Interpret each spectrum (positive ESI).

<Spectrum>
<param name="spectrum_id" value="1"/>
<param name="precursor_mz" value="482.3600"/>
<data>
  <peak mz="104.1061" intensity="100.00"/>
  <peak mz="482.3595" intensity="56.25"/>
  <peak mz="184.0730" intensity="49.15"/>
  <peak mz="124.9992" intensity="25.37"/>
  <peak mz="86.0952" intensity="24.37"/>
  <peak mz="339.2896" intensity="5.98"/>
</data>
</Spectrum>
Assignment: Likely the lipid LPC O-16:0 (C24H52NO6P, [M+H]+). tR 12.0 min.
Peak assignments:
- m/z 482.3595 precursor
- m/z 184.0730 C5H15NO4P+
- m/z 124.9992 C2H6O4P+
- m/z 104.1061 C5H14NO+
- m/z 86.0952 C5H12N+

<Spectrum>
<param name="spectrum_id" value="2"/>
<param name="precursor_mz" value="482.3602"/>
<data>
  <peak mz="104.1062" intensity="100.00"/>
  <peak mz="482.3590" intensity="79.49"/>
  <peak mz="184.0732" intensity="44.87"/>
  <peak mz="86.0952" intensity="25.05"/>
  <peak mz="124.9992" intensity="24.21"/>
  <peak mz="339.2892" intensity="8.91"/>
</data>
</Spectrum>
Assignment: Likely the lipid LPC O-16:0 (C24H52NO6P, [M+H]+). tR 12.1 min.
Peak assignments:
- m/z 482.3590 precursor
- m/z 184.0732 C5H15NO4P+
- m/z 124.9992 C2H6O4P+
- m/z 104.1062 C5H14NO+
- m/z 86.0952 C5H12N+

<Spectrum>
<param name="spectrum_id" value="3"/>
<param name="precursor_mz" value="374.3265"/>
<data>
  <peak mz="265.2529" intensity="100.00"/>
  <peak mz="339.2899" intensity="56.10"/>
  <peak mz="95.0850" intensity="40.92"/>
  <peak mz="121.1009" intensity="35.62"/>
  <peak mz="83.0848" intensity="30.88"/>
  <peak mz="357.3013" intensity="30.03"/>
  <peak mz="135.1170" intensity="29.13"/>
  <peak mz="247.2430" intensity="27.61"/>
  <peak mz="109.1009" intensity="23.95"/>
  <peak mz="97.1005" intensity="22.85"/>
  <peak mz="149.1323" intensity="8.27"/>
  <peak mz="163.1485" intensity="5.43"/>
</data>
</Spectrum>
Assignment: Composition C21H44NO4+; not identified further. A better scan would help confirm this. tR 15.0 min.

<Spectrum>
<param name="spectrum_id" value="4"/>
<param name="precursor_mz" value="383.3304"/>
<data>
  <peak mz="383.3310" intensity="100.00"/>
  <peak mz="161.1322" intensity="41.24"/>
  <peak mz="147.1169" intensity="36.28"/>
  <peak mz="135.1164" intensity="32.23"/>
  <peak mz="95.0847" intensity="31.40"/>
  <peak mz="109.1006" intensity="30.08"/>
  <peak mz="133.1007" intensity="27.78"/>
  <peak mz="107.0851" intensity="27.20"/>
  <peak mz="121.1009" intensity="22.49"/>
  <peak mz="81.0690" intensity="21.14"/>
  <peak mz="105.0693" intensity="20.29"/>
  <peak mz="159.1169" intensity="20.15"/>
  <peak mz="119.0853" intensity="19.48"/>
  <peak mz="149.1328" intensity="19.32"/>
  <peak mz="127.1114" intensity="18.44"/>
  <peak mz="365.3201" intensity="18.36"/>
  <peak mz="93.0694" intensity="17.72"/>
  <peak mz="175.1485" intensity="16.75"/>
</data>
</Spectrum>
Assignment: Small ions: 161.1322 C12H17+, 135.1164 C10H15+, 133.1007 C10H13+, 127.1114 C8H15O+, 121.1009 C9H13+, 119.0853 C9H11+, 109.1006 C8H13+, 107.0851 C8H11+, 105.0693 C8H9+, 95.0847 C7H11+, 93.0694 C7H9+, 81.0690 C6H9+. Formula: undetermined. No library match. tR 15.6 min.

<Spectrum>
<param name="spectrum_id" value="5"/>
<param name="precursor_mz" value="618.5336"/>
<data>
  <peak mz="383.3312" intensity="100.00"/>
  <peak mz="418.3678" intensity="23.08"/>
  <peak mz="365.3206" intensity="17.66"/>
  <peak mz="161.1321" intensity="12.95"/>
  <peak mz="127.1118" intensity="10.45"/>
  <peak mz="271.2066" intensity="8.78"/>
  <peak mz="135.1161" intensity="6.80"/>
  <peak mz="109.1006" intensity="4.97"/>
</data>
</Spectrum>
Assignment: Small ions: 161.1321 C12H17+, 135.1161 C10H15+. Formula: undetermined. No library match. tR 15.6 min.

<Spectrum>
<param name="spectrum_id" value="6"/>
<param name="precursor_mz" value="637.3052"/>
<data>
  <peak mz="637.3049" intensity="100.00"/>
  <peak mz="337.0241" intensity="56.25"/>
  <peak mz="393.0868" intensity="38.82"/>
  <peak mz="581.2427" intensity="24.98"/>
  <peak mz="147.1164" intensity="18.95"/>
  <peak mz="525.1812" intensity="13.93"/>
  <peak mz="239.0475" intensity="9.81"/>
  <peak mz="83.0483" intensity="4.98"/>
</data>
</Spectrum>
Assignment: Tentatively CC(C)(C)c1ccc(OP2(=O)OCC3(CO2)COP(=O)(Oc2ccc(C(C)(C)C)cc2C(C)(C)C)OC3)c(C(C)(C)C)c1 (C33H50O8P2, [M+H]+). tR 15.7 min.
Peak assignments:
- m/z 637.3049 precursor
- m/z 337.0241 C18H10O5P+
- m/z 147.1164 C11H15+
- m/z 83.0483 C5H7O+
Chance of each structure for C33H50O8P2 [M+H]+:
- 64% CC(C)(C)c1ccc(OP2(=O)OCC3(CO2)COP(=O)(Oc2ccc(C(C)(C)C)cc2C(C)(C)C)OC3)c(C(C)(C)C)c1
- 36% none of these

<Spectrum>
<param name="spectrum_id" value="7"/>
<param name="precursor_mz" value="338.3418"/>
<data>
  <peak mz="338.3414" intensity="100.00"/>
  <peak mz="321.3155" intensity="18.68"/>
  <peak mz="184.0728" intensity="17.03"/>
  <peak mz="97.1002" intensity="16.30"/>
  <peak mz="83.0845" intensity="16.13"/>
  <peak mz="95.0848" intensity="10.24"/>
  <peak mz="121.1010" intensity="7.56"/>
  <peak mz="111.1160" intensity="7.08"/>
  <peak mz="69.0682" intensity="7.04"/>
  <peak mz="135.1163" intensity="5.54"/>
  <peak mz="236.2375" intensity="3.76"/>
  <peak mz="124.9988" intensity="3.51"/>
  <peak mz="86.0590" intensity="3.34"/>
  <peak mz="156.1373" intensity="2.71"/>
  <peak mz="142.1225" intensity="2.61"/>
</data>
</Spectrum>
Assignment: Small ions: 156.1373 C9H18NO+, 142.1225 C8H16NO+, 135.1163 C10H15+, 121.1010 C9H13+, 111.1160 C8H15+, 97.1002 C7H13+, 95.0848 C7H11+, 86.0590 C4H8NO+, 83.0845 C6H11+. Formula: undetermined. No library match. tR 17.7 min.

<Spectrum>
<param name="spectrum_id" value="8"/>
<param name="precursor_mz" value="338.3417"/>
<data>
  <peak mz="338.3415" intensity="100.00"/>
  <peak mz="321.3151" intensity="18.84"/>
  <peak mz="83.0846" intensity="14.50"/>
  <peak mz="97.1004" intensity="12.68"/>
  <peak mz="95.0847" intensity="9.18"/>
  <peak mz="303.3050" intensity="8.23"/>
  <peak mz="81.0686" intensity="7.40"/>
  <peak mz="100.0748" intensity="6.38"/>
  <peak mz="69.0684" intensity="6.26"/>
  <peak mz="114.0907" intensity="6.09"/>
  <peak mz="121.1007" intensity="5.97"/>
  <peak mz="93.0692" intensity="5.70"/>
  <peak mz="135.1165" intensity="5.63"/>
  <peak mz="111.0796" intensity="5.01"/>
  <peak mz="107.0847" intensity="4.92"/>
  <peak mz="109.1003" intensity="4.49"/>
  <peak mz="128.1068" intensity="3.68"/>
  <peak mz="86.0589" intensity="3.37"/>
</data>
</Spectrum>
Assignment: Composition C22H44NO+; not identified further. Class: Fatty Acyls. tR 17.7 min.
Peak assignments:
- m/z 338.3415 precursor
- m/z 135.1165 C10H15+
- m/z 128.1068 C7H14NO+
- m/z 121.1007 C9H13+
- m/z 114.0907 C6H12NO+
- m/z 111.0796 C7H11O+
- m/z 109.1003 C8H13+
- m/z 107.0847 C8H11+
- m/z 100.0748 C5H10NO+
- m/z 97.1004 C7H13+
- m/z 95.0847 C7H11+
- m/z 93.0692 C7H9+
- m/z 86.0589 C4H8NO+
- m/z 83.0846 C6H11+
- m/z 81.0686 C6H9+

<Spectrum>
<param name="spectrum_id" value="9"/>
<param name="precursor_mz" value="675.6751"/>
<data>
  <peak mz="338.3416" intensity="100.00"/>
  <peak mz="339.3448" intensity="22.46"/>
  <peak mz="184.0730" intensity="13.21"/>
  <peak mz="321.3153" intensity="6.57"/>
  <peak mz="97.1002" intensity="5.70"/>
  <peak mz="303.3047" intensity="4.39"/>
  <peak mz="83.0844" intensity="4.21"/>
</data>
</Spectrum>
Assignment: Composition C44H87N2O2+; not identified further. tR 17.8 min.

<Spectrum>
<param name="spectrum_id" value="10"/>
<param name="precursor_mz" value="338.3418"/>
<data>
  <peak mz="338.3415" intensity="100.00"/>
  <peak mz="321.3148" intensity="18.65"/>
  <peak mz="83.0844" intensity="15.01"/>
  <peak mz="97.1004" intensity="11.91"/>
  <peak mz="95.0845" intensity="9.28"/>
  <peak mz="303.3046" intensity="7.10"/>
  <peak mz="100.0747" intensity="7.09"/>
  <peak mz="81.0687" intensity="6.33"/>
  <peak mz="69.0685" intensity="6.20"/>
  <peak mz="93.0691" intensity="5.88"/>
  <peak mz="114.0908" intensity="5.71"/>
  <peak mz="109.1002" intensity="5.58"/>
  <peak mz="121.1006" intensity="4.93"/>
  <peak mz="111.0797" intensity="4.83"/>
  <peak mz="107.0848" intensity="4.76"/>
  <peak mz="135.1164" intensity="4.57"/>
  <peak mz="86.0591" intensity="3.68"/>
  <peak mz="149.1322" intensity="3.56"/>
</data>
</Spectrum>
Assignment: Likely formula C22H43NO ([M+H]+, ion C22H44NO+). Class: Fatty Acyls. tR 17.9 min.
Peak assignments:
- m/z 338.3415 precursor
- m/z 321.3148 C22H41O+ (loss of NH3)
- m/z 149.1322 C11H17+ (loss of C11H27NO)
- m/z 135.1164 C10H15+
- m/z 121.1006 C9H13+
- m/z 114.0908 C6H12NO+
- m/z 111.0797 C7H11O+
- m/z 109.1002 C8H13+
- m/z 107.0848 C8H11+
- m/z 100.0747 C5H10NO+
- m/z 97.1004 C7H13+
- m/z 95.0845 C7H11+
- m/z 93.0691 C7H9+
- m/z 86.0591 C4H8NO+
- m/z 83.0844 C6H11+
- m/z 81.0687 C6H9+
- m/z 69.0685 C5H9+

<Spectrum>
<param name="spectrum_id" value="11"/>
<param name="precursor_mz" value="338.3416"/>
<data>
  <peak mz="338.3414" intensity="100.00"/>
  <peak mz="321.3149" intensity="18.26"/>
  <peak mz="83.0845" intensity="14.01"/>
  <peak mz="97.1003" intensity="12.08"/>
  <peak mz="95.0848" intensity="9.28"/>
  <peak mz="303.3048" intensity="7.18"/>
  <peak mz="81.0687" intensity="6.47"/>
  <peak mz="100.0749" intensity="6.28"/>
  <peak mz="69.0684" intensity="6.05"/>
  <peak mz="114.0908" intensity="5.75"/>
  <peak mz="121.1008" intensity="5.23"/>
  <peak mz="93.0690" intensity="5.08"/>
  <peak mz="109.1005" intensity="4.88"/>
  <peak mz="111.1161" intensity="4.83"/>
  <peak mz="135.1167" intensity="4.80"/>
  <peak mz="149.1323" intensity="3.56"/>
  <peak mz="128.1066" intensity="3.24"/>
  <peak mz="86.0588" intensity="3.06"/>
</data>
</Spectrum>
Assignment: Composition C22H44NO+; not identified further. tR 18.0 min.
Peak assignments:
- m/z 338.3414 precursor
- m/z 149.1323 C11H17+ (loss of C11H27NO)
- m/z 135.1167 C10H15+
- m/z 128.1066 C7H14NO+
- m/z 121.1008 C9H13+
- m/z 114.0908 C6H12NO+
- m/z 111.1161 C8H15+
- m/z 109.1005 C8H13+
- m/z 100.0749 C5H10NO+
- m/z 97.1003 C7H13+
- m/z 95.0848 C7H11+
- m/z 93.0690 C7H9+
- m/z 86.0588 C4H8NO+
- m/z 83.0845 C6H11+
- m/z 81.0687 C6H9+

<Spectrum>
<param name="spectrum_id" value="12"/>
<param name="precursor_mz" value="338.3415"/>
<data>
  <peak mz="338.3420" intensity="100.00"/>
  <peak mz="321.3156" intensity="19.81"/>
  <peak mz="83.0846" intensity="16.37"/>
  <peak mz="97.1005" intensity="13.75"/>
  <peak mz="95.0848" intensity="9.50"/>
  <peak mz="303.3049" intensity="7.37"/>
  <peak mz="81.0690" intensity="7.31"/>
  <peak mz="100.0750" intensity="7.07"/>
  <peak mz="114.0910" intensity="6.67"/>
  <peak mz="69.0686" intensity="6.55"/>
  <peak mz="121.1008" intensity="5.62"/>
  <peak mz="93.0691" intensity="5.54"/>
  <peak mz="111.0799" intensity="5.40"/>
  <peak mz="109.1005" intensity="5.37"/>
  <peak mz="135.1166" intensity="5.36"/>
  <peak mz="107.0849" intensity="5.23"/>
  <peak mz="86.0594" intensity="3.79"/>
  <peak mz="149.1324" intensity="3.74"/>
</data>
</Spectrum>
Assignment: Small ions: 135.1166 C10H15+, 121.1008 C9H13+, 114.0910 C6H12NO+, 111.0799 C7H11O+, 109.1005 C8H13+, 107.0849 C8H11+, 100.0750 C5H10NO+, 97.1005 C7H13+, 95.0848 C7H11+, 93.0691 C7H9+, 86.0594 C4H8NO+, 83.0846 C6H11+, 81.0690 C6H9+. Formula: undetermined. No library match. tR 18.0 min.

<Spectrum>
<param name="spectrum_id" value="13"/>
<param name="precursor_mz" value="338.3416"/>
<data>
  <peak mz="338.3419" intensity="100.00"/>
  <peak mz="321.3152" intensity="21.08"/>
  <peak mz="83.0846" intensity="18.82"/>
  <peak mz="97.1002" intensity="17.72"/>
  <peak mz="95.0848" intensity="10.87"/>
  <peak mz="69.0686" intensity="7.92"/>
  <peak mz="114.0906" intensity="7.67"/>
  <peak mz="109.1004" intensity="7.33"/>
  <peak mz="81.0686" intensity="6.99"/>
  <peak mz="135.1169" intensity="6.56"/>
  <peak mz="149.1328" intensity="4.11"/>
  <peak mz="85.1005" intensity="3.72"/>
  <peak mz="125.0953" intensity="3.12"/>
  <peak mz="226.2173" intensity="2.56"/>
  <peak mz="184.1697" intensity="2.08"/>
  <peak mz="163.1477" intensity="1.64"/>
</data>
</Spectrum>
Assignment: Small ions: 125.0953 C8H13O+, 114.0906 C6H12NO+, 109.1004 C8H13+, 97.1002 C7H13+, 95.0848 C7H11+, 85.1005 C6H13+, 83.0846 C6H11+. Formula: undetermined. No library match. tR 18.2 min.

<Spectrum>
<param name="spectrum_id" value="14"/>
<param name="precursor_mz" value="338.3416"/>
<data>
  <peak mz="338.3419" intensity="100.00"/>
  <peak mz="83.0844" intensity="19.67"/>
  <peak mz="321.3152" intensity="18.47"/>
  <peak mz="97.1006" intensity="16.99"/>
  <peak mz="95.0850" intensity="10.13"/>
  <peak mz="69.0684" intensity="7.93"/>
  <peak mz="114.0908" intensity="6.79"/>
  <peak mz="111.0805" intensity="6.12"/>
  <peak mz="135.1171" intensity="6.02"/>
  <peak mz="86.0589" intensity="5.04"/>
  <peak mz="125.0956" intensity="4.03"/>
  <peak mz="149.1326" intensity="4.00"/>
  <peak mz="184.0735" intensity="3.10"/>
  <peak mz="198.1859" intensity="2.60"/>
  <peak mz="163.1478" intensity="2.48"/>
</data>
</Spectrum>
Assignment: Small ions: 125.0956 C8H13O+, 114.0908 C6H12NO+, 111.0805 C7H11O+, 97.1006 C7H13+, 95.0850 C7H11+, 86.0589 C4H8NO+, 83.0844 C6H11+. Formula: undetermined. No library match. tR 18.2 min.

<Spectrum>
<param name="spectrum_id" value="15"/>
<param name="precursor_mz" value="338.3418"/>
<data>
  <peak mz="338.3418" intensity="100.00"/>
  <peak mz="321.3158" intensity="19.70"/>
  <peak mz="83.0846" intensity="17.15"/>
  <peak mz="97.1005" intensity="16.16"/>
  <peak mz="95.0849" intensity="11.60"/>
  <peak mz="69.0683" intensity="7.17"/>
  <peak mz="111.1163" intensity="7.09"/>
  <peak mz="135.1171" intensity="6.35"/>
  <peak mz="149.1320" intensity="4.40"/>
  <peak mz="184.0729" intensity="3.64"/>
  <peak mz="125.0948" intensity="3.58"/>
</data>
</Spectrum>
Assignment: Small ions: 111.1163 C8H15+, 97.1005 C7H13+, 95.0849 C7H11+, 83.0846 C6H11+. Formula: undetermined. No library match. tR 18.2 min.

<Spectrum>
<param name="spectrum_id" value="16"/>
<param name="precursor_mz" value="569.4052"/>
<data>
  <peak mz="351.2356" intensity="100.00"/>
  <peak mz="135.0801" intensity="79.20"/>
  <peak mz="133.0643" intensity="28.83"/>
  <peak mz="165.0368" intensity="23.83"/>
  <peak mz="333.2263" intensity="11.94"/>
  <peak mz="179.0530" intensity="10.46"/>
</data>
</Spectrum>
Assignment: Tentative composition C33H61O3S2+. tR 18.8 min.
Peak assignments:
- m/z 351.2356 C18H39O2S2+
- m/z 333.2263 C18H37OS2+
- m/z 165.0368 C9H9OS+
- m/z 135.0801 C9H11O+
- m/z 133.0643 C9H9O+
Chance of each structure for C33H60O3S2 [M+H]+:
- 14% Cc1cc(CSCCCCCCCCCCCCO)cc(CSCCCCCCCCCCCCO)c1O (in silico)
- 86% none of these

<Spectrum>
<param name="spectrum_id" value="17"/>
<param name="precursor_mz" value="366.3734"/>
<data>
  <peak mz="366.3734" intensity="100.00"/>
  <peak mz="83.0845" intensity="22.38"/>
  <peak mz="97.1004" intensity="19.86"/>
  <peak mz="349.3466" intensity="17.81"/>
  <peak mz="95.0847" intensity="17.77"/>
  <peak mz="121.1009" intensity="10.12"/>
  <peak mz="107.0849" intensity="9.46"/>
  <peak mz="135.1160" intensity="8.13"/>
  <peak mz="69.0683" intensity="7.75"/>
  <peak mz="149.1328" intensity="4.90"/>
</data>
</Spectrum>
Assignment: Small ions: 135.1160 C10H15+, 121.1009 C9H13+, 107.0849 C8H11+, 97.1004 C7H13+, 95.0847 C7H11+, 83.0845 C6H11+. Formula: undetermined. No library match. tR 19.0 min.

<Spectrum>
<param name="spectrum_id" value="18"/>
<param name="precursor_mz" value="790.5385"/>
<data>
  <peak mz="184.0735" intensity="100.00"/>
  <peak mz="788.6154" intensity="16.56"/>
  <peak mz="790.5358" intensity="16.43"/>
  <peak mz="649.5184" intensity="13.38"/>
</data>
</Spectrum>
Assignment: Composition C45H77NO8P+; not identified further. A better scan would help confirm this. tR 20.4 min.

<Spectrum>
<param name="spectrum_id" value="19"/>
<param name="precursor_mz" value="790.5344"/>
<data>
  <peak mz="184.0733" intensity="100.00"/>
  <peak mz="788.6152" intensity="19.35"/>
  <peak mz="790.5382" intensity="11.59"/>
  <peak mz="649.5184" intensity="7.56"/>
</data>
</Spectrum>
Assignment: Composition C45H77NO8P+; not identified further. A better scan would help confirm this. tR 20.6 min.

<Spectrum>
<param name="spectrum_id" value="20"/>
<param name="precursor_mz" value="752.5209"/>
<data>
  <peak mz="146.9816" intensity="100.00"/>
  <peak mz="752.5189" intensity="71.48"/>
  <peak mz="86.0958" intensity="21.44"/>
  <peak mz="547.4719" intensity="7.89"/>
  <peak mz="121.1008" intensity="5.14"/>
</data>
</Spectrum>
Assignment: Likely the lipid PC 32:2 (C40H76NO8P, [M+Na]+). tR 21.5 min.
Peak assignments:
- m/z 752.5189 precursor
- m/z 146.9816 C2H5NaO4P+
- m/z 121.1008 C9H13+
- m/z 86.0958 C5H12N+

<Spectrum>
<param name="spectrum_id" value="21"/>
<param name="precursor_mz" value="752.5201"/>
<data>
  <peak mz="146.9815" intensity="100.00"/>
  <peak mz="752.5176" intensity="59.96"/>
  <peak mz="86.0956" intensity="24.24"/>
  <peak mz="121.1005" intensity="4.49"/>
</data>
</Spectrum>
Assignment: Likely formula C40H76NO8P ([M+Na]+, ion C40H76NNaO8P+). Class: Glycerophospholipids. tR 21.7 min.
Peak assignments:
- m/z 752.5176 precursor
- m/z 146.9815 C2H5NaO4P+
- m/z 121.1005 C9H13+
- m/z 86.0956 C5H12N+

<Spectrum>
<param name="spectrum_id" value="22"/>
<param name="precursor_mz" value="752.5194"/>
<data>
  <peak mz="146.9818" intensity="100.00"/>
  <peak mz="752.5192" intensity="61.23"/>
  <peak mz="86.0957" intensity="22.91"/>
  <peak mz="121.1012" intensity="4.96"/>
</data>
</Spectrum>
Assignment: Likely formula C40H76NO8P ([M+Na]+, ion C40H76NNaO8P+). Class: Glycerophospholipids. A better scan would help confirm this. tR 22.0 min.
Peak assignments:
- m/z 752.5192 precursor
- m/z 146.9818 C2H5NaO4P+
- m/z 121.1012 C9H13+
- m/z 86.0957 C5H12N+

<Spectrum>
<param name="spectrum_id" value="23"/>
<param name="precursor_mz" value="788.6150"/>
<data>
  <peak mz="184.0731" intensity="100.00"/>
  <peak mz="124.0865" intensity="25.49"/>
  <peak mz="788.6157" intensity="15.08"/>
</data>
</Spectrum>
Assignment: Likely formula C44H86NO8P ([M+H]+, ion C44H87NO8P+). tR 22.2 min.
Peak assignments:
- m/z 788.6157 precursor
- m/z 184.0731 C5H15NO4P+

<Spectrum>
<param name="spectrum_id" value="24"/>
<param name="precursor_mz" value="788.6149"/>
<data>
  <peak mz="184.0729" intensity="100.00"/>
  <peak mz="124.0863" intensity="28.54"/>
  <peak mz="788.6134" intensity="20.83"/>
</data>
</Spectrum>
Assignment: Likely formula C44H86NO8P ([M+H]+, ion C44H87NO8P+). Class: Glycerophospholipids. tR 22.3 min.
Peak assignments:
- m/z 788.6134 precursor
- m/z 184.0729 C5H15NO4P+

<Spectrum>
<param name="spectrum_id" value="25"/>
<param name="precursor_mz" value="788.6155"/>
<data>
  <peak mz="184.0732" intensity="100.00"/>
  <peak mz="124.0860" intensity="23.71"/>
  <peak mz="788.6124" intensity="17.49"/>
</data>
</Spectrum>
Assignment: Tentative composition C44H87NO8P+. A better scan would help confirm this. tR 22.3 min.

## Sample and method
Species: Mus musculus
Mass spectrometer: impact II
Preparation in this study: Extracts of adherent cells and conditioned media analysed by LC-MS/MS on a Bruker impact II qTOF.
Treatment: unexposed control
Time: 24 h post exposure
Material: cells
Strain: RAW264.7
Project: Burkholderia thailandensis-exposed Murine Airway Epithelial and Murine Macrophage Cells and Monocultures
